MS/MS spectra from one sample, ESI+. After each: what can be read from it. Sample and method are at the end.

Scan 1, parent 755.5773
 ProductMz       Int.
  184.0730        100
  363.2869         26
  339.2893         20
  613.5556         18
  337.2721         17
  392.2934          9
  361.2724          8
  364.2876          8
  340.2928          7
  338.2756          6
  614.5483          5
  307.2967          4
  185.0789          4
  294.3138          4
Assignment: Tentatively the lipid PE O-38:4 (C43H80NO7P, [M+H]+). What was isolated is the M+1 isotope of that ion. Estimated probability 0.64. Retention 435 s.

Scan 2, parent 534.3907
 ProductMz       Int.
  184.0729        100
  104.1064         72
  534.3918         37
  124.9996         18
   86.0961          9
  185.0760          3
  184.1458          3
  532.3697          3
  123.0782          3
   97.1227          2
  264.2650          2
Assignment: Ion C28H57NO6P+, likely [M+H]+ of C28H56NO6P; structure open. Estimated probability 0.93. Retention 437 s.
Peaks:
  86.0961 = C5H12N+
  104.1064 = C5H14NO+
  124.9996 = C2H6O4P+
  534.3918 = C28H57NO6P+ (precursor)

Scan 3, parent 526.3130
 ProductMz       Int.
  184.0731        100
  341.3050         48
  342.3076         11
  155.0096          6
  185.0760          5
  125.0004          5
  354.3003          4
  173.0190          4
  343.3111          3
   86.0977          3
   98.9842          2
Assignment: Tentatively the lipid LPS 18:0 (C24H48NO9P, [M+H]+). Estimated probability 0.57. Retention 438 s.
Peaks:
  125.0004 = C2H6O4P+
  155.0096 = C3H8O5P+
  341.3050 = C21H41O3+

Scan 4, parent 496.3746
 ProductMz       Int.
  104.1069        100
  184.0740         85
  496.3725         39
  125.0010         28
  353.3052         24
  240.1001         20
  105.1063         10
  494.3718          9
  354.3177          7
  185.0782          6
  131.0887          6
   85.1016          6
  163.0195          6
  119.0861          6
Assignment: Ion formula C25H55NO6P+; adduct and structure open. This scan alone may not settle the call. Retention 430 s.

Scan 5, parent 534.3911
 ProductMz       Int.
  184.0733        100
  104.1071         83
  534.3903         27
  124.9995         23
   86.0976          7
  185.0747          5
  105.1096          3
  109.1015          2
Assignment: Ion C28H57NO6P+, likely [M+H]+ of C28H56NO6P; structure open. Estimated probability 0.96. Retention 435 s.
Peaks:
  104.1071 = C5H14NO+
  124.9995 = C2H6O4P+
  534.3903 = C28H57NO6P+ (precursor)

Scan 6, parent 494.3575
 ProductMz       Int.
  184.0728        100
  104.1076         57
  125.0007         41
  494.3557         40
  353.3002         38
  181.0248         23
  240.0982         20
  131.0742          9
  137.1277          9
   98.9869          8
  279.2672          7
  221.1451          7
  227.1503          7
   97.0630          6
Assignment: Tentatively the lipid LPC O-17:1 (C25H52NO6P, [M+H]+). This scan alone may not settle the call. Estimated probability 0.53. Retention 433 s.
Peaks:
  104.1076 = C5H14NO+
  181.0248 = C5H10O5P+
  240.0982 = C8H19NO5P+
  279.2672 = C19H35O+
  494.3557 = C25H53NO6P+ (precursor)

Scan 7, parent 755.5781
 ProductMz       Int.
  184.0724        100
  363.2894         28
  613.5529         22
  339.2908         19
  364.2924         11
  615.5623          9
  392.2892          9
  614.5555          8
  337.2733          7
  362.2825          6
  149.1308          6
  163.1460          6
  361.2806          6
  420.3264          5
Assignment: Ion formula probably C43H81NO7P+. What was isolated is the M+1 isotope of that ion. Estimated probability 0.61. Retention 432 s.

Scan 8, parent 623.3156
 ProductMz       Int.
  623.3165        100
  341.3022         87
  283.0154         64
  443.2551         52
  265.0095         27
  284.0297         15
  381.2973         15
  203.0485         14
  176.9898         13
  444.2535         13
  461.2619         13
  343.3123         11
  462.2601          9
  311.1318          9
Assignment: Ion formula C27H53NaO12P+; adduct and structure open. Retention 432 s.

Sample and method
Species: Homo sapiens
Mass spectrometer: maXis
Study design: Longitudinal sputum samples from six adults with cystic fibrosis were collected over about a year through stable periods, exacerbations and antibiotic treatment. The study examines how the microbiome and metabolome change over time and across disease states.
Extract: ethyl acetate and methanol
Method: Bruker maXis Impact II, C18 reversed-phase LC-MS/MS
Material: sputum
Clinical group: cystic fibrosis
Project: Longitudinal CF Sputum Samples
